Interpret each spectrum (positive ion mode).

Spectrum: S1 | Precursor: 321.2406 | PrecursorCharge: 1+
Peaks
184.889 <100>,
303.232 <41> [C20H31O2+],
95.086 <29> [C7H11+],
274.855 <28>,
135.117 <17> [C10H15+],
321.242 <16> [C20H33O3+ (precursor)],
81.070 <14> [C6H9+],
83.085 <13> [C6H11+],
107.085 <13> [C8H11+],
224.990 <13>,
191.143 <12> [C13H19O+],
159.117 <10> [C12H15+],
219.138 <10> [C14H19O2+],
173.133 <10> [C13H17+],
192.910 <10>,
109.101 <9> [C8H13+],
185.889 <9>,
175.148 <9> [C13H19+],
305.979 <7>,
90.976 <7>,
183.030 <7>,
125.096 <7> [C8H13O+],
161.131 <7> [C12H17+],
121.101 <7> [C9H13+],
88.052 <7>,
67.054 <6> [C5H7+],
93.070 <6> [C7H9+],
85.951 <6>
//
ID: The ion is C20H33O3+. Eluted at 457 s.

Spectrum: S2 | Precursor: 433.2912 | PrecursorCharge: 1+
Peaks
433.292 <100> [C24H42NaO5+ (precursor)],
415.281 <62> [C24H40NaO4+],
383.257 <14>,
90.976 <11>,
401.264 <8>,
232.900 <4>,
158.963 <4>,
124.003 <3>,
135.852 <3>,
69.987 <3>,
71.904 <3>
//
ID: Tentative composition C24H42NaO5+. Eluted at 497 s.
Possible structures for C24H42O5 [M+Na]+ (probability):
  CCCCCC(C)(O)C=CC1C(O)CC(O)C1CC=CCCCCCC(=O)OC, p=22%
  none of these, p=78%

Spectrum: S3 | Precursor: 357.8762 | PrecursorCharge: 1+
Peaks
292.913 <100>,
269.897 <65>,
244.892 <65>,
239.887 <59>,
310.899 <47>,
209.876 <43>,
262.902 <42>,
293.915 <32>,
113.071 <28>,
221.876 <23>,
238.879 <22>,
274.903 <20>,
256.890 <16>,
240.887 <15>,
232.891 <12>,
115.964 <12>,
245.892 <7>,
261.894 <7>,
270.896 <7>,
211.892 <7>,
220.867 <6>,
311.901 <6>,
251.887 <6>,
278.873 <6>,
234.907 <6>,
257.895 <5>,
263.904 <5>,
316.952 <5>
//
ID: Likely inorganic or metal-containing ion. Eluted at 720 s.

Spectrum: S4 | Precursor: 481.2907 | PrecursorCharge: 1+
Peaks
155.010 <100> [C3H8O5P+],
98.984 <25> [H4O4P+],
95.085 <11> [C7H11+],
173.021 <11> [C3H10O6P+],
83.085 <6> [C6H11+],
115.087 <5>,
97.101 <5> [C7H13+],
69.070 <4> [C5H9+]
//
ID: A weak lead: LPG O-17:2, C23H45O8P, [M+H]+. Eluted at 749 s.

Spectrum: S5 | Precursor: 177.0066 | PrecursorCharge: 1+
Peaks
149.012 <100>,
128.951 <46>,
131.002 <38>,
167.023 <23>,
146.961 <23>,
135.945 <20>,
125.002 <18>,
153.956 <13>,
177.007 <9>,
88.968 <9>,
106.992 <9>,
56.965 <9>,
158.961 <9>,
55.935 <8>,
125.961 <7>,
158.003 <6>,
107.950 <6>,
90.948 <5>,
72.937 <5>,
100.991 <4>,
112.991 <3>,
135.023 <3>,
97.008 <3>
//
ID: Likely inorganic or metal-containing ion. Eluted at 900 s.

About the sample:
Organism or sample type: Hylobates lar
MS platform: Q Exactive
Extract: 50% methanol
Method: LC-MS/MS, Q Exactive, DDA
Material: feces
Project: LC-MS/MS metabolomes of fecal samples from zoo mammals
Tags: Feces
